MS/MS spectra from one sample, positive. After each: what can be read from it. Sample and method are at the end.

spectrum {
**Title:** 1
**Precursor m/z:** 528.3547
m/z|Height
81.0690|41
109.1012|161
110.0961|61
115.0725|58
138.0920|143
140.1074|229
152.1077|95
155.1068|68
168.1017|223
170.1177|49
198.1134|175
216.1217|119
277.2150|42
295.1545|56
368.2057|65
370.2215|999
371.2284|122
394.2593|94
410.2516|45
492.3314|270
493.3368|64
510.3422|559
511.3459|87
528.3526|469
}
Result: Ion formula probably C28H50NO8+. This ion alone may not settle the call. RT = 169 s.
Annotated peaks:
  81.0690 C6H9+
  109.1012 C8H13+
  110.0961 C7H12N+
  138.0920 C8H12NO+
  140.1074 C8H14NO+
  152.1077 C9H14NO+
  155.1068 C9H15O2+
  168.1017 C9H14NO2+
  170.1177 C9H16NO2+
  198.1134 C10H16NO3+
  216.1217 C10H18NO4+
  277.2150 C18H29O2+
  295.1545 C16H23O5+
  368.2057 C19H30NO6+
  370.2215 C19H32NO6+
  394.2593 C22H36NO5+
  410.2516 C22H36NO6+
  492.3314 C28H46NO6+
  510.3422 C28H48NO7+
  528.3526 precursor

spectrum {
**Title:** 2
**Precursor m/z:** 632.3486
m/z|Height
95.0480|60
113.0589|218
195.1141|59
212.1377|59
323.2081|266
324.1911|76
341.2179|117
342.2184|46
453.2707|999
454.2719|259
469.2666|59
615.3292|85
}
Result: Ion formula probably C28H50N5O11+. RT = 96 s.
Annotated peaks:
  95.0480 C6H7O+
  113.0589 C6H9O2+
  195.1141 C10H15N2O2+
  615.3292 C28H47N4O11+

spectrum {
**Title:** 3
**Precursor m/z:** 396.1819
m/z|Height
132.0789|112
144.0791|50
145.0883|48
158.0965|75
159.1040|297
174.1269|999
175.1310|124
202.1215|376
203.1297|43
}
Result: Ion formula probably C23H26NO5+. RT = 166 s.
Ranked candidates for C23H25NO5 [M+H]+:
  0.44 COc1cc(C=CC(=O)OC(C(=O)N2CCCCC2)c2ccccc2)ccc1O
  0.56 not listed
Annotated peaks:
  144.0791 C10H10N+
  158.0965 C11H12N+
  174.1269 C12H16N+
  202.1215 C13H16NO+
  203.1297 C10H19O4+

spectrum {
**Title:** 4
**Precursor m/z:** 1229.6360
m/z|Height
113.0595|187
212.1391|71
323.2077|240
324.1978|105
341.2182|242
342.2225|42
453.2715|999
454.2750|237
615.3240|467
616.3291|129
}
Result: Tentatively CC(=CC(=O)NCCCC1NC(=O)C(CCCNC(=O)C=C(C)CCOC2OC(CO)C(O)C(O)C2O)NC1=O)CCO or a related isomer (C28H46N4O11, [2M+H]+). This ion alone may not settle the call. RT = 105 s.
Annotated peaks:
  113.0595 C6H9O2+
  212.1391 C10H18N3O2+

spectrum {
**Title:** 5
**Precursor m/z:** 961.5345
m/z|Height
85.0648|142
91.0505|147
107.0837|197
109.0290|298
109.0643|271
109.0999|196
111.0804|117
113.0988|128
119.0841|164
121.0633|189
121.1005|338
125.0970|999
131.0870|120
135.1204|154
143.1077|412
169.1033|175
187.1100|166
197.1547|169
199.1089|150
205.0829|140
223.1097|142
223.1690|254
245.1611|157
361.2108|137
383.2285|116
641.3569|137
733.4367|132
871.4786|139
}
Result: Ion formula probably C48H81O19+. RT = 163 s.
Annotated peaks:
  85.0648 C5H9O+
  107.0837 C8H11+
  109.0290 C6H5O2+
  109.0643 C7H9O+
  109.0999 C8H13+
  111.0804 C7H11O+
  119.0841 C9H11+
  121.0633 C8H9O+
  121.1005 C9H13+
  125.0970 C8H13O+
  131.0870 C10H11+
  143.1077 C8H15O2+
  187.1100 C13H15O+
  197.1547 C12H21O2+
  223.1097 C16H15O+
  223.1690 C14H23O2+
  383.2285 C17H35O9+
  641.3569 C33H53O12+
  733.4367 C37H65O14+

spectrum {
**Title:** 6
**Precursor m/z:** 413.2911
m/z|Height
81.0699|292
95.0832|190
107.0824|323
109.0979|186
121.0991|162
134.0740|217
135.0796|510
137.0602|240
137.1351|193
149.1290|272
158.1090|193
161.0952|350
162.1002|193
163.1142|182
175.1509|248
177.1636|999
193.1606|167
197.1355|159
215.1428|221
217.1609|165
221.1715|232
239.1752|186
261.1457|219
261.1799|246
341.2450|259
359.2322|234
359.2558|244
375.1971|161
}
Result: Ion formula probably C23H41O6+. Much of the strong signal is not assigned to this ion. RT = 188 s

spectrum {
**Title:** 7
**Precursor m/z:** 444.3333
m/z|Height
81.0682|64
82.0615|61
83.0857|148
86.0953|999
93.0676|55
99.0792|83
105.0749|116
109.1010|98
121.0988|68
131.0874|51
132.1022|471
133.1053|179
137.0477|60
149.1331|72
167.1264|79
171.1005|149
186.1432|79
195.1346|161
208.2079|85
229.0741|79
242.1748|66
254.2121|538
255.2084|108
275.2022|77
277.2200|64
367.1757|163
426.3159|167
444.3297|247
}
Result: Ion formula probably C24H46NO6+. RT = 167 s.
Annotated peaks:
  81.0682 C6H9+
  83.0857 C6H11+
  86.0953 C5H12N+
  99.0792 C6H11O+
  109.1010 C8H13+
  131.0874 C10H11+
  132.1022 C6H14NO2+
  149.1331 C11H17+
  171.1005 C9H15O3+
  208.2079 C14H26N+
  242.1748 C13H24NO3+
  254.2121 C15H28NO2+
  444.3297 precursor

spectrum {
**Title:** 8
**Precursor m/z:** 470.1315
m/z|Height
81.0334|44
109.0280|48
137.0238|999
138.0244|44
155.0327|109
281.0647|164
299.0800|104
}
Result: [M+NH4]+ of C20H20O12; probably O=C(OCC1OC(OC(=O)c2ccc(O)c(O)c2)C(O)C(O)C1O)c1ccc(O)c(O)c1 or a near isomer. Class: Benzene and substituted derivatives. RT = 115 s.
Ranked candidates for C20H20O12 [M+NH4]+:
  0.77 O=C(OCC1OC(OC(=O)c2ccc(O)c(O)c2)C(O)C(O)C1O)c1ccc(O)c(O)c1
  0.23 not listed
Annotated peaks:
  81.0334 C5H5O+
  109.0280 C6H5O2+
  137.0238 C7H5O3+
  155.0327 C7H7O4+
  281.0647 C13H13O7+

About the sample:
Instrument: Maxis II HD Bruker q-TOF
Preparation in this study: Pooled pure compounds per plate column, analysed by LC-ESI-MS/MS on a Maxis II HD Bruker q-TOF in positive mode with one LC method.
Run type: standard
Material: 2-hydroxy-3-(10-methyl-2,7-dioxooxecan-5-yl)sulfanylpropanoic acid
Data set: NIH NGC Natural Products 2406 Standards analyzed by untargeted LC-MS/MS in positive ionization mode - part 1
Repository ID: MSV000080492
